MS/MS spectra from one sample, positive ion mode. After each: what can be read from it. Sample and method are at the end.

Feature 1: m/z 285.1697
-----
69.0708;16 = C5H9+
73.0656;19 = C4H9O+
97.0655;13 = C6H9O+
115.0759;100 = C6H11O2+
119.0859;51 = C9H11+
159.1172;87 = C12H15+
163.1121;11 = C11H15O+
203.1435;83 = C14H19O+ loss of CH6O4
221.1541;16 = C14H21O2+ loss of CH2O2 + H2O
231.1385;15 = C15H19O2+ loss of 3 H2O
-----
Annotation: Likely formula C15H24O5 ([M+H]+, ion C15H25O5+). Estimated probability 0.77. RT 784 s.

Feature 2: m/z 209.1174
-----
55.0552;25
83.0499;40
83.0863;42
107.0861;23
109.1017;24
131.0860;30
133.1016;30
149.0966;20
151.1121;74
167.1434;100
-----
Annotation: Losses from the precursor: C2H4O2 to 149.0966. Small ions: 133.1016 C10H13+, 131.0860 C10H11+, 109.1017 C8H13+, 107.0861 C8H11+, 83.0863 C6H11+, 83.0499 C5H7O+, 55.0552 C4H7+. Formula: undetermined. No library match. RT 785 s.

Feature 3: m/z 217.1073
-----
69.0708;20 = C5H9+
89.0605;17 = C4H9O2+
95.0863;24 = C7H11+
111.0447;54 = C6H7O2+
111.1175;22 = C8H15+
121.1017;20 = C9H13+ loss of CH4O5
139.1122;29 = C9H15O+ loss of CH2O4
155.0707;76 = C8H11O3+ loss of C2H6O2
173.0814;100 = C8H13O4+ loss of C2H4O
217.1077;74 = precursor
-----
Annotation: Best ion formula, uncertain: C10H17O5+. Estimated probability 0.68. RT 786 s.
Ranked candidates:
  Lactone G (AA-DEG), O=C1CCCCC(=O)OCCOCCO1 as [M+H]+, p=0.06
  bis(2-hydroxyethyl) hexanedioate, O=C(CCCCC(=O)OCCO)OCCO as [M+H-H2O]+, p=0.04
  other, p=0.90

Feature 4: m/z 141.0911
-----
67.0552;32 = C5H7+ loss of C3H6O2
69.0708;30 = C5H9+ loss of C3H4O2
72.0817;19
81.0707;52 = C6H9+ loss of C2H4O2
83.0864;17 = C6H11+ loss of C2H2O2
95.0499;17 = C6H7O+ loss of C2H6O
95.0863;100 = C7H11+ loss of CH2O2
99.0812;17 = C6H11O+ loss of C2H2O
123.0810;23 = C8H11O+ loss of H2O
141.0916;20 = precursor
-----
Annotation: Likely formula C8H12O2 ([M+H]+, ion C8H13O2+). Estimated probability 0.81. RT 787 s.

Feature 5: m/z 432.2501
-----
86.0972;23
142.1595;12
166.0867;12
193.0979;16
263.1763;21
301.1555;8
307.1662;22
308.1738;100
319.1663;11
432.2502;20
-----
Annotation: Formula candidates: C23H34N3O5+ 0.84. If right, neutral C23H33N3O5, [M+H]+. If C23H34N3O5+: fragments: 319.1663 C17H23N2O4+, 307.1662 C16H23N2O4+, 301.1555 C17H21N2O3+, 263.1763 C15H23N2O2+, 193.0979 C10H13N2O2+, 166.0867 C9H12NO2+, 142.1595 C9H20N+, 86.0972 C5H12N+. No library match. RT 788 s.

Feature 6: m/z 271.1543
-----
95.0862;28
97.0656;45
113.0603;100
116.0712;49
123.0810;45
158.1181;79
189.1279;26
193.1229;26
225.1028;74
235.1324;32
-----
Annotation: Small ions: 123.0810 C8H11O+, 113.0603 C6H9O2+, 97.0656 C6H9O+, 95.0862 C7H11+. Formula: undetermined. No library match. RT 796 s.

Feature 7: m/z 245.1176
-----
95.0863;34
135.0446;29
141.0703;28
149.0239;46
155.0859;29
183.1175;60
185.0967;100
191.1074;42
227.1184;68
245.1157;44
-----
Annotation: Losses from the precursor: C2H4O2 to 185.0967. Small ions: 155.0859 C12H11+, 141.0703 C11H9+, 95.0863 C7H11+. Formula: undetermined. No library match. RT 796 s.

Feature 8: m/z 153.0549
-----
93.0705;77
95.0498;13 = C6H7O+ loss of C2H2O2
97.0291;7 = C5H5O2+ loss of C3H4O
107.0497;77 = C7H7O+ loss of CH2O2
107.0862;14
111.0445;10 = C6H7O2+ loss of C2H2O
111.0809;100
125.0602;8 = C7H9O2+ loss of CO
125.0965;7
153.0549;20 = precursor
-----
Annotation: The ion is C8H9O3+. Estimated probability 1.00. RT 797 s.

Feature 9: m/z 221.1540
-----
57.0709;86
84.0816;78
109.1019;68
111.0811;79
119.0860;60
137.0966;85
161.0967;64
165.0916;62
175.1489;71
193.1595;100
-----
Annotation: Possibly a dimer of the ion at 111.0811. Losses from the precursor: CO to 193.1595, CH2O2 to 175.1489, C4H8 to 165.0916. Small ions: 137.0966 C9H13O+, 119.0860 C9H11+, 111.0811 C7H11O+, 109.1019 C8H13+, 84.0816 C5H10N+. Often a marker: 84.0816 (lysine or pipecolate immonium); isomers are possible. Formula: undetermined. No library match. RT 800 s.

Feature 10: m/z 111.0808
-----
55.0188;3 = C3H3O+ loss of C4H8
55.0552;16 = C4H7+ loss of C3H4O
69.0708;6 = C5H9+ loss of C2H2O
83.0499;7 = C5H7O+ loss of C2H4
83.0863;6 = C6H11+ loss of CO
88.0050;3
91.0550;7
93.0706;24 = C7H9+ loss of H2O
95.0499;3 = C6H7O+ loss of CH4
111.0810;100 = precursor
-----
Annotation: Likely formula C7H10O ([M+H]+, ion C7H11O+). Estimated probability 0.85. RT 802 s.

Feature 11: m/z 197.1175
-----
91.0550;21 = C7H7+
109.1018;36 = C8H13+ loss of C3H4O3
133.1017;75 = C10H13+ loss of CH2O2 + H2O
137.0602;96 = C8H9O2+ loss of C3H8O
151.0759;68 = C9H11O2+ loss of C2H6O
151.1123;47 = C10H15O+ loss of CH2O2
178.0587;46
179.0590;27
179.0712;100
179.1066;33
-----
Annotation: Best ion formula, uncertain: C11H17O3+. Estimated probability 0.77. RT 807 s.

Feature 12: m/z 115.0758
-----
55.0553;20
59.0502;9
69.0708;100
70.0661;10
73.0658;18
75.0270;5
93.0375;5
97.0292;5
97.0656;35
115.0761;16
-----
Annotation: Losses from the precursor: H2O to 97.0656, C2H2O to 73.0658, CH2O2 to 69.0708, C2H4O2 to 55.0553. Small ions: 97.0656 C6H9O+, 73.0658 C4H9O+, 70.0661 C4H8N+, 69.0708 C5H9+. Formula: undetermined. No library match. RT 811 s.

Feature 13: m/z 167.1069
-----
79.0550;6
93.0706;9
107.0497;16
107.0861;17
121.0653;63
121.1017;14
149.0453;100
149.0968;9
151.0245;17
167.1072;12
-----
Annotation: Likely formula C10H14O2 ([M+H]+, ion C10H15O2+). RT 814 s.

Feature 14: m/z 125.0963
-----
54.0349;42
55.0553;35 = C4H7+ loss of C4H6O
69.0709;35 = C5H9+ loss of C3H4O
79.0551;60 = C6H7+ loss of C2H6O
81.0708;41 = C6H9+ loss of C2H4O
83.0500;37 = C5H7O+ loss of C3H6
97.0293;31
97.0655;47 = C6H9O+ loss of C2H4
107.0863;53 = C8H11+ loss of H2O
125.0967;100 = precursor
-----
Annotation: Likely formula C8H12O ([M+H]+, ion C8H13O+). Estimated probability 0.85. RT 818 s.
Ranked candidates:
  1,5-Octadien-3-one, C=CC(=O)CC=CCC as [M+H]+, p=0.22
  octa-1,3,6-trien-1-ol, CC=CCC=CC=CO as [M+H]+, p=0.09
  gamma-Octanolactone, CCCCC1CCC(=O)O1 as [M+H-H2O]+, p=0.06
  6-methylhepta-2,5-dienal, CC(C)=CCC=CC=O as [M+H]+, p=0.03
  other, p=0.60

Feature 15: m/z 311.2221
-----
69.0708;54 = C5H9+
81.0707;36 = C6H9+
97.1019;20 = C7H13+
107.0862;27 = C8H11+
125.0966;35 = C8H13O+
211.0761;24
237.0916;100
248.1041;27
275.2015;19 = C18H27O2+ loss of 2 H2O
293.2118;18 = C18H29O3+ loss of H2O
-----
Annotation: The ion is C18H31O4+. Estimated probability 1.00. RT 819 s.

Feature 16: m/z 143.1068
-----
55.0553;77 = C4H7+ loss of C4H8O2
69.0709;80 = C5H9+ loss of C3H6O2
71.0501;28 = C4H7O+ loss of C4H8O
83.0864;87 = C6H11+ loss of C2H4O2
85.0656;69 = C5H9O+ loss of C3H6O
97.0656;45 = C6H9O+ loss of C2H6O
97.1020;100 = C7H13+ loss of CH2O2
107.0863;28 = C8H11+ loss of 2 H2O
125.0967;48 = C8H13O+ loss of H2O
143.1072;27 = precursor
-----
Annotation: Likely formula C8H14O2 ([M+H]+, ion C8H15O2+). Estimated probability 0.83. RT 819 s.

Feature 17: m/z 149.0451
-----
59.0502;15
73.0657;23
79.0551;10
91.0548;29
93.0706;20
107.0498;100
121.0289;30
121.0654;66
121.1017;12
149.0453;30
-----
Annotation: Small ions: 79.0551 C6H7+, 73.0657 C4H9O+. Formula: undetermined. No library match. RT 820 s.

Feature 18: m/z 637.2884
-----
148.0760;7 = C9H10NO+
164.0710;20 = C9H10NO2+
166.0867;13 = C9H12NO2+
271.1450;6 = C16H19N2O2+
311.1399;98 = C18H19N2O3+
312.1475;28 = C18H20N2O3+•
337.1192;38 = C19H17N2O4+
338.1268;14 = C19H18N2O4+•
339.1350;6 = C19H19N2O4+
436.2245;100 = C25H30N3O4+
-----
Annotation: Likely formula C33H40N4O9 ([M+H]+, ion C33H41N4O9+). Estimated probability 0.75. RT 821 s.

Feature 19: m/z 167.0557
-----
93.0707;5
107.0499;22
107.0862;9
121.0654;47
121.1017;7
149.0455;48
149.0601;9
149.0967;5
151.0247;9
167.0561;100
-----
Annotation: Reads as siloxane background ion. Estimated probability 0.95. RT 822 s.

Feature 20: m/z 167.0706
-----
55.0189;7 = C3H3O+
93.0706;9 = C7H9+ loss of C2H2O3
107.0498;43 = C7H7O+ loss of C2H4O2
107.0861;19
121.0653;89 = C8H9O+ loss of CH2O2
121.1017;13
149.0454;100
149.0598;18 = C9H9O2+ loss of H2O
149.0968;8
151.0247;18
-----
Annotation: Likely formula C9H10O3 ([M+H]+, ion C9H11O3+). Estimated probability 0.81. RT 822 s.

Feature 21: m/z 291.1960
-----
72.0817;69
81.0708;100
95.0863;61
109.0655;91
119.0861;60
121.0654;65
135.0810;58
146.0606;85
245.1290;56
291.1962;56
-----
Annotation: Small ions: 135.0810 C9H11O+, 121.0654 C8H9O+, 119.0861 C9H11+, 109.0655 C7H9O+, 95.0863 C7H11+, 81.0708 C6H9+, 72.0817 C4H10N+. Formula: undetermined. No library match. RT 828 s.

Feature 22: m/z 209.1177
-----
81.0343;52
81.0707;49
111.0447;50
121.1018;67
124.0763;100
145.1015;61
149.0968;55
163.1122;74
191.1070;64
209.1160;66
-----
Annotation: Losses from the precursor: H2O to 191.1070, CH2O2 to 163.1122, C2H4O2 to 149.0968, CH2O2 + H2O to 145.1015. Small ions: 149.0968 C10H13O+, 145.1015 C11H13+, 121.1018 C9H13+, 111.0447 C6H7O2+, 81.0707 C6H9+, 81.0343 C5H5O+. Formula: undetermined. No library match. RT 831 s.

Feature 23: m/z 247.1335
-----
81.0706;13 = C6H9+
105.0704;9 = C8H9+
123.1172;13 = C9H15+
147.1171;74 = C11H15+
157.1015;10 = C12H13+ loss of C3H6O3
165.1277;46 = C11H17O+ loss of C4H2O2
175.1121;21 = C12H15O+ loss of C3H4O2
193.1228;23 = C12H17O2+ loss of C3H2O
211.1332;13
229.1436;100
-----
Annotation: Best ion formula, uncertain: C15H19O3+. Estimated probability 0.56. RT 832 s.

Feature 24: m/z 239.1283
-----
95.0863;30 = C7H11+
107.0498;30 = C7H7O+
111.0447;55 = C6H7O2+
111.0810;27 = C7H11O+
113.0604;45 = C6H9O2+
123.0811;36 = C8H11O+
149.0239;100
175.1124;36 = C12H15O+ loss of CH2O2 + H2O
194.0933;37
221.1173;24
-----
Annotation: Likely formula C13H18O4 ([M+H]+, ion C13H19O4+). Estimated probability 0.78. RT 832 s.

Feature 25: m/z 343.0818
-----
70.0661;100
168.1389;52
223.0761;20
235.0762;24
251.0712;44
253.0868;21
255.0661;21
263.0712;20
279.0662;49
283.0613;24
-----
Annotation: Losses from the precursor: C2H4O2 to 283.0613, CH2O2 + H2O to 279.0662. Small ions: 70.0661 C4H8N+. Often a marker: 70.0661 (proline immonium); isomers are possible. Formula: undetermined. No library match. RT 833 s.

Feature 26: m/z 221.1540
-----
57.0709;17 = C4H9+
107.0498;13 = C7H7O+
111.0811;19 = C7H11O+
137.0966;22 = C9H13O+ loss of C5H8O
149.0239;100
161.0966;20 = C11H13O+ loss of C3H8O
165.0917;16 = C10H13O2+ loss of C4H8
175.1487;14 = C13H19+ loss of CH2O2
193.1594;24 = C13H21O+ loss of CO
221.1541;16 = precursor
-----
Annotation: The ion is C14H21O2+. Estimated probability 0.99. RT 833 s.

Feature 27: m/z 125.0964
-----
55.0553;63 = C4H7+ loss of C4H6O
67.0552;15 = C5H7+ loss of C3H6O
69.0708;22 = C5H9+ loss of C3H4O
79.0551;27 = C6H7+ loss of C2H6O
81.0707;41 = C6H9+ loss of C2H4O
83.0500;12 = C5H7O+ loss of C3H6
83.0864;11 = C6H11+ loss of C2H2O
97.1019;42 = C7H13+ loss of CO
107.0862;25 = C8H11+ loss of H2O
125.0966;100 = precursor
-----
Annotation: Likely formula C8H12O ([M+H]+, ion C8H13O+). Estimated probability 0.78. RT 834 s.

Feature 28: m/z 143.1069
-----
55.0553;58 = C4H7+ loss of C4H8O2
69.0708;23 = C5H9+ loss of C3H6O2
79.0551;7 = C6H7+ loss of C2H8O2
81.0708;10 = C6H9+ loss of C2H6O2
83.0864;46 = C6H11+ loss of C2H4O2
85.0656;11 = C5H9O+ loss of C3H6O
97.0656;12 = C6H9O+ loss of C2H6O
97.1019;100 = C7H13+ loss of CH2O2
107.0863;14 = C8H11+ loss of 2 H2O
125.0967;30 = C8H13O+ loss of H2O
-----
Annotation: Likely formula C8H14O2 ([M+H]+, ion C8H15O2+). Estimated probability 0.83. RT 835 s.

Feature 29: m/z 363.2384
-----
81.0707;45 = C6H9+
107.0862;34 = C8H11+
121.1018;76 = C9H13+
125.0966;41 = C8H13O+
139.1122;57 = C9H15O+
189.1128;29 = C9H17O4+
203.1286;33 = C10H19O4+
251.0477;65
273.1860;84 = C18H25O2+ loss of H10O5
291.1966;100 = C18H27O3+ loss of H8O4
-----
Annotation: Likely formula C18H34O7 ([M+H]+, ion C18H35O7+). Estimated probability 0.81. RT 835 s.

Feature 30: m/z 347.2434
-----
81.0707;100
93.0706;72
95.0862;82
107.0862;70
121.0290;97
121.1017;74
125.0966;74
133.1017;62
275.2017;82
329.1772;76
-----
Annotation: Small ions: 133.1017 C10H13+, 125.0966 C8H13O+, 121.1017 C9H13+, 107.0862 C8H11+, 95.0862 C7H11+, 93.0706 C7H9+, 81.0707 C6H9+. Formula: undetermined. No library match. RT 836 s.

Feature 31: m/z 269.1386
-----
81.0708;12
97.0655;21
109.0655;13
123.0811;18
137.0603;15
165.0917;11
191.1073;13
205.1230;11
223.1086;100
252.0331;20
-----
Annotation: Best ion formula, uncertain: C14H21O5+. RT 839 s.

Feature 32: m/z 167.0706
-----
79.0551;22 = C6H7+ loss of C3H4O3
93.0706;21 = C7H9+ loss of C2H2O3
107.0498;32 = C7H7O+ loss of C2H4O2
107.0862;100
109.0655;20 = C7H9O+ loss of C2H2O2
121.0654;42 = C8H9O+ loss of CH2O2
121.1018;33
125.0603;15 = C7H9O2+ loss of C2H2O
149.0967;32
167.0705;36 = precursor
-----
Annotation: Likely formula C9H10O3 ([M+H]+, ion C9H11O3+). Estimated probability 0.78. RT 839 s.

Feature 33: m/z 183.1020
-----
81.0707;41 = C6H9+
95.0863;72 = C7H11+ loss of C3H4O3
105.0341;56 = C7H5O+ loss of C3H10O2
109.1018;54 = C8H13+ loss of C2H2O3
113.9643;65
119.0862;38 = C9H11+ loss of CH2O2 + H2O
123.0811;100 = C8H11O+ loss of C2H4O2
123.1174;56
137.0965;57 = C9H13O+ loss of CH2O2
165.0916;65 = C10H13O2+ loss of H2O
-----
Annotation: Likely formula C10H14O3 ([M+H]+, ion C10H15O3+). Estimated probability 0.82. RT 840 s.

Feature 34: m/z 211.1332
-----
81.0707;5 = C6H9+
95.0863;13 = C7H11+
99.0812;6 = C6H11O+
105.0342;5 = C7H5O+
105.0706;5 = C8H9+
119.0861;45 = C9H11+ loss of C3H8O3
133.1017;70 = C10H13+ loss of C2H6O3
135.1173;20 = C10H15+ loss of C2H4O3
175.1487;100
193.1594;10
-----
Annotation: Likely formula C12H18O3 ([M+H]+, ion C12H19O3+). Estimated probability 0.74. RT 846 s.

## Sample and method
Source: Mus musculus
Acquired on: Q-Exactive
Study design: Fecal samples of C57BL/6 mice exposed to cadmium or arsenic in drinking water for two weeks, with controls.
Method: nanoLC Q-Exactive positive DDA
Time: 2 weeks exposure
Strain: C57BL/6
Material: feces
Medium: drinking water
Project: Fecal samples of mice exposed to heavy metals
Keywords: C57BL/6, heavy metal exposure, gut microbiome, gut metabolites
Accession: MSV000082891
